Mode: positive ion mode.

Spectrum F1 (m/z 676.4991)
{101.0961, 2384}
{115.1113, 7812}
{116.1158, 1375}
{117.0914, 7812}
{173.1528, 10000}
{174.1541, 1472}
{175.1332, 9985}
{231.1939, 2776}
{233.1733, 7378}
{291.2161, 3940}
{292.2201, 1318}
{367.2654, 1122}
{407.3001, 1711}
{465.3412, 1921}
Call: Unassigned. Elutes at 553 s.

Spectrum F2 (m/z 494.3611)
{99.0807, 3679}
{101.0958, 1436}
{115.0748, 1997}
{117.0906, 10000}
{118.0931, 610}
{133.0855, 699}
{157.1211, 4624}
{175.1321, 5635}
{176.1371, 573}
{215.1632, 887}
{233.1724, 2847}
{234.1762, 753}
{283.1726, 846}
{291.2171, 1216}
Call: Formula candidates: C25H53NO6P+ 0.43. Elutes at 461 s.

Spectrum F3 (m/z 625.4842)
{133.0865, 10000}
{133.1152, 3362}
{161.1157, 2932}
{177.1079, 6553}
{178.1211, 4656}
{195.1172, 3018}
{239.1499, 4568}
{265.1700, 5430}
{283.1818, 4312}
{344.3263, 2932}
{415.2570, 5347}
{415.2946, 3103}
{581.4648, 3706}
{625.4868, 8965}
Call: Ion formula probably C33H69O10+. This ion alone may not settle the call. Elutes at 457 s.

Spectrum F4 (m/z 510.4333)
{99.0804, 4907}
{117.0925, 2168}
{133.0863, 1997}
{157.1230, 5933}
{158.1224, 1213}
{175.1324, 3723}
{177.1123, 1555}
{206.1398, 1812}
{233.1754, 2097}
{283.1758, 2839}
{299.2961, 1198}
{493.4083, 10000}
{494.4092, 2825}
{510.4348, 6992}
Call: [M+NH4]+ of C27H56O7; a weak lead is CCCCCCCCCCCCCCCOCCOCCOCCOCCOCCOCCO or something close to it. Likely class: Organooxygen compounds. A better scan would help confirm this. Elutes at 460 s.
Peak assignments: 510.4348 C27H60NO7+ (precursor) | 493.4083 C27H57O7+ (loss of NH3) | 283.1758 C12H27O7+ | 233.1754 C12H25O4+ | 206.1398 C9H20NO4+ | 175.1324 C9H19O3+ | 157.1230 C9H17O2+ | 117.0925 C6H13O2+ | 99.0804 C6H11O+
Ranked candidates for C27H56O7 [M+NH4]+: CCCCCCCCCCCCCCCOCCOCCOCCOCCOCCOCCO: 56% | not listed: 44%

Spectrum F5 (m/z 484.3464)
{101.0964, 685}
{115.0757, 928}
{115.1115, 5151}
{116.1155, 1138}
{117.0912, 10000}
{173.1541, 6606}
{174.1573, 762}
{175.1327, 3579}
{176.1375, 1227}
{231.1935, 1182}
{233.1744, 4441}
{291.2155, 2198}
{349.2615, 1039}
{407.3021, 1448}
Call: C23H50NO9+; most likely C23H46O9 as [M+NH4]+. No structure assigned. A better scan would help confirm this. Elutes at 484 s.
Peak assignments: 407.3021 C21H43O7+ (loss of C2H7NO2) | 291.2155 C15H31O5+ (loss of C8H19NO4) | 233.1744 C12H25O4+ | 231.1935 C13H27O3+ | 175.1327 C9H19O3+ | 173.1541 C10H21O2+ | 117.0912 C6H13O2+ | 115.1115 C7H15O+ | 115.0757 C6H11O2+ | 101.0964 C6H13O+

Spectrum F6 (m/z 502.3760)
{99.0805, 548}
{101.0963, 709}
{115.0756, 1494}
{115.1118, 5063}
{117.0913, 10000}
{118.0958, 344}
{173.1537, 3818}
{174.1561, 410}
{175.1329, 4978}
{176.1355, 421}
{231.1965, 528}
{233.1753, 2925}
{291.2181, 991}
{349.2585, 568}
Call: Formula candidates: C27H52NO7+ 0.24. Elutes at 483 s.

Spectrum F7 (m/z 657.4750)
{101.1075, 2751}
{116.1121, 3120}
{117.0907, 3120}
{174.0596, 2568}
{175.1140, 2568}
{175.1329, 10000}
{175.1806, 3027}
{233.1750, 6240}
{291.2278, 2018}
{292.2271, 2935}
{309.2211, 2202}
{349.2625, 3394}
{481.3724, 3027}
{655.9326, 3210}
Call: Likely PPG (11), CC(O)COC(C)COC(C)COC(C)COC(C)COC(C)COC(C)COC(C)COC(C)COC(C)COC(C)CO (C33H68O12, [M+H]+). Elutes at 479 s.
Peak assignments: 481.3724 C25H53O8+ (loss of C8H16O4) | 349.2625 C18H37O6+ | 309.2211 C22H29O+ | 233.1750 C12H25O4+ | 175.1329 C9H19O3+ | 117.0907 C6H13O2+
Ranked candidates for C33H68O12 [M+H]+: PPG (11), CC(O)COC(C)COC(C)COC(C)COC(C)COC(C)COC(C)COC(C)COC(C)COC(C)COC(C)CO: 78% | not listed: 22%

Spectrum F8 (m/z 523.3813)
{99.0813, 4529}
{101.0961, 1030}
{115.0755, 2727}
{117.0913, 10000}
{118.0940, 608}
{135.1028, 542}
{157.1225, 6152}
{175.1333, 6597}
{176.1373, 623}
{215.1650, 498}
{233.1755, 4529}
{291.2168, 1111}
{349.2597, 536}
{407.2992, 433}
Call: C27H55O9+; most likely C27H54O9 as [M+H]+. No structure assigned. Elutes at 471 s.
Peak assignments: 407.2992 C21H43O7+ (loss of C6H12O2) | 349.2597 C18H37O6+ (loss of C9H18O3) | 291.2168 C15H31O5+ | 233.1755 C12H25O4+ | 215.1650 C12H23O3+ | 175.1333 C9H19O3+ | 157.1225 C9H17O2+ | 135.1028 C6H15O3+ | 117.0913 C6H13O2+ | 115.0755 C6H11O2+ | 101.0961 C6H13O+ | 99.0813 C6H11O+

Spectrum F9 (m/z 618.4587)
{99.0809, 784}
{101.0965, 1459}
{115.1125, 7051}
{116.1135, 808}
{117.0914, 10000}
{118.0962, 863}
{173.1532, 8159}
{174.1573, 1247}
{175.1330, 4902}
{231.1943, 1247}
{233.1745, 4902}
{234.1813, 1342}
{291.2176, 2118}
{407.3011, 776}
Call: Formula candidates: C33H64NO9+ 0.42. Elutes at 528 s.

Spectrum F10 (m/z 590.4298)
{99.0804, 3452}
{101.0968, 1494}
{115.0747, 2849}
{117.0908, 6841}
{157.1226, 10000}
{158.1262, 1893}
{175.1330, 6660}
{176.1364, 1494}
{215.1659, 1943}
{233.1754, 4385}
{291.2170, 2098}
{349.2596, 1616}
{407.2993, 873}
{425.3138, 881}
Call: Formula candidates: C37H56N3O3+ 0.08. Elutes at 492 s.

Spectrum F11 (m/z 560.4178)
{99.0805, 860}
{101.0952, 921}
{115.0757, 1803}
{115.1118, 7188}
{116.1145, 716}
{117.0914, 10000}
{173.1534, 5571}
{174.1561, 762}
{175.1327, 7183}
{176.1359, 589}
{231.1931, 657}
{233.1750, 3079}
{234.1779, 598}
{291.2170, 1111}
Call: Formula candidates: C30H58NO8+ 0.23. Elutes at 509 s.

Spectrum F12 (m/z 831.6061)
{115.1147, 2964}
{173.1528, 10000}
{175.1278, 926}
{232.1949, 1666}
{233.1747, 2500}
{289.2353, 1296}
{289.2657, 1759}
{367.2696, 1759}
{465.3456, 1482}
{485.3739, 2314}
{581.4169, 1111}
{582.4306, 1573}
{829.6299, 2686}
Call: Ion formula probably C42H87O15+. A better scan would help confirm this. Elutes at 523 s.
Peak assignments: 465.3456 C24H49O8+ | 367.2696 C18H39O7+ | 289.2353 C16H33O4+ | 233.1747 C12H25O4+ | 173.1528 C10H21O2+
Ranked candidates for C42H86O15 [M+H]+: CC(O)COC(C)COC(C)COC(C)COC(C)COC(C)COC(C)COC(C)COC(C)COC(C)COC(C)COC(C)COC(C)COC(C)CO: 27% | not listed: 73%

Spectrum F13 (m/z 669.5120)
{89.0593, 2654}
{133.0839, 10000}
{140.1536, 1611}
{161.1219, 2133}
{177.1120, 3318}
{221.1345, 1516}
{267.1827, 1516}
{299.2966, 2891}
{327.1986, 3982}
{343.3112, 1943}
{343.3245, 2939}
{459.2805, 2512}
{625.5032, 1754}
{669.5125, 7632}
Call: Ion formula probably C35H73O11+. Elutes at 455 s.
Peak assignments: 669.5125 C35H73O11+ (precursor) | 459.2805 C20H43O11+ | 343.3245 C21H43O3+ | 299.2966 C19H39O2+ | 267.1827 C12H27O6+ | 221.1345 C17H17+ | 177.1120 C8H17O4+ | 89.0593 C4H9O2+
Ranked candidates for C35H72O11 [M+H]+: CCCCCCCCCCCCCCCOCCOCCOCCOCCOCCOCCOCCOCCOCCOCCO: 38% | not listed: 62%

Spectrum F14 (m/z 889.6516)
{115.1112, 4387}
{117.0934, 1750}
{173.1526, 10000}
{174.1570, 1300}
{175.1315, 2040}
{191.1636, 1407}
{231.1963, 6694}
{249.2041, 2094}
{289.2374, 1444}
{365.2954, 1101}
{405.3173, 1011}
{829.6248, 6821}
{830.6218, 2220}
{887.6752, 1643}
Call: Neutral losses: C2H4O2 to 829.6248. Elutes at 454 s.

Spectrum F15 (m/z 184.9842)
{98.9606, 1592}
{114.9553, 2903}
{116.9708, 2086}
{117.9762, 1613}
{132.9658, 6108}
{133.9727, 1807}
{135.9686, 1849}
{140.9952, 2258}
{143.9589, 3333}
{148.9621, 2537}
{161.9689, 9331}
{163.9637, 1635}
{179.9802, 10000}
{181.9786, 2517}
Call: Likely inorganic or metal-containing ion. A better scan would help confirm this. Elutes at 599 s.

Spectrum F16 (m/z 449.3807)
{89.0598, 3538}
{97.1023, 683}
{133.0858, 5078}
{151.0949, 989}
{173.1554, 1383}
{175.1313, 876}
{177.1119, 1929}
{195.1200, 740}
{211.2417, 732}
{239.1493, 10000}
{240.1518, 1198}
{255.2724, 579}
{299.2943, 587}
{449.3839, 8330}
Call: [M+H]+ of C25H52O6; a weak lead is CCCCCCCCCCCCCCCOCCOCCOCCOCCOCCO or something close to it. Likely class: Organooxygen compounds. Elutes at 460 s.
Peak assignments: 449.3839 C25H53O6+ (precursor) | 299.2943 C19H39O2+ (loss of C6H14O4) | 239.1493 C10H23O6+ | 211.2417 C15H31+ | 175.1313 C9H19O3+ | 173.1554 C10H21O2+ | 151.0949 C6H15O4+ | 97.1023 C7H13+
Ranked candidates for C25H52O6 [M+H]+: CCCCCCCCCCCCCCCOCCOCCOCCOCCOCCO: 55% | not listed: 45%

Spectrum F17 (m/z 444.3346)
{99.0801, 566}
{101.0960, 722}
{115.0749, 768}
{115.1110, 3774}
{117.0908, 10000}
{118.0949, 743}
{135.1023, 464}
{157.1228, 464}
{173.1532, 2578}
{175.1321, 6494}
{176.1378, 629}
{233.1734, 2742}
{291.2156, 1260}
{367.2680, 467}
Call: Formula candidates: C24H46NO6+ 0.26. Elutes at 462 s.

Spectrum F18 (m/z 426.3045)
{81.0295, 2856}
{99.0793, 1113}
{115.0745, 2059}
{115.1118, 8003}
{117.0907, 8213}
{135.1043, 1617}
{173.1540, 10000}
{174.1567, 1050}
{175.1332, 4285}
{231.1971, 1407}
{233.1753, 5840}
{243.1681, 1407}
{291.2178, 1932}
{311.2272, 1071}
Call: Ion formula probably C20H44NO8+. A better scan would help confirm this. Elutes at 459 s.
Peak assignments: 291.2178 C15H31O5+ (loss of C5H13NO3) | 233.1753 C12H25O4+ (loss of C8H19NO4) | 231.1971 C13H27O3+ (loss of C7H17NO5) | 175.1332 C9H19O3+ | 173.1540 C10H21O2+ | 117.0907 C6H13O2+ | 115.1118 C7H15O+ | 115.0745 C6H11O2+ | 99.0793 C6H11O+

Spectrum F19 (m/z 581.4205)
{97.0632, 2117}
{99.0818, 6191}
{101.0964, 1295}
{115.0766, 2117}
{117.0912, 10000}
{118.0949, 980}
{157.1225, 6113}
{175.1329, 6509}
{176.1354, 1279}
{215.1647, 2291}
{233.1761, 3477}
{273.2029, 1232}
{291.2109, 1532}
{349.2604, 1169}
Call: C30H61O10+; most likely C30H60O10 as [M+H]+. No structure assigned. Elutes at 492 s.
Peak assignments: 349.2604 C18H37O6+ | 291.2109 C22H27+ | 273.2029 C15H29O4+ | 233.1761 C12H25O4+ | 215.1647 C12H23O3+ | 175.1329 C9H19O3+ | 157.1225 C9H17O2+ | 117.0912 C6H13O2+ | 115.0766 C6H11O2+ | 101.0964 C6H13O+ | 99.0818 C6H11O+ | 97.0632 C6H9O+
Ranked candidates: PPG (10), CC(O)COC(C)COC(C)COC(C)COC(C)COC(C)COC(C)COC(C)COC(C)COC(C)CO as [M+H-H2O]+: 8% | 1,5,9,13,17,21,25,29,33,37-decaoxacyclotetracontane, C1COCCCOCCCOCCCOCCCOCCCOCCCOCCCOCCCOCCCOC1 as [M+H]+: 3% | not listed: 89%

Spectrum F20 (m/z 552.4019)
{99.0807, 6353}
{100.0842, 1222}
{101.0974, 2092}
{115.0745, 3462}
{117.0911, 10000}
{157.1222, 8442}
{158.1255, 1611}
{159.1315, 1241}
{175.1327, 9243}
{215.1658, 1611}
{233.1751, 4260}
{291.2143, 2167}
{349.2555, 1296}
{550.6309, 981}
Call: Formula candidates: C28H59NO7P+ 0.44; C35H54NO4+ 0.41; C30H54N3O6+ 0.11. Elutes at 480 s.

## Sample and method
Species: Homo sapiens
Instrument: maXis
Preparation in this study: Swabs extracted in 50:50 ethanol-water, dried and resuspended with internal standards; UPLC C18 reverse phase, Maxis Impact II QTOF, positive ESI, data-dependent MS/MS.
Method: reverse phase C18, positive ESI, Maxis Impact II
Time: Week 3
Clinical group: healthy
Material: skin swab, armpit
Project: Lululemon clothes study
Accession: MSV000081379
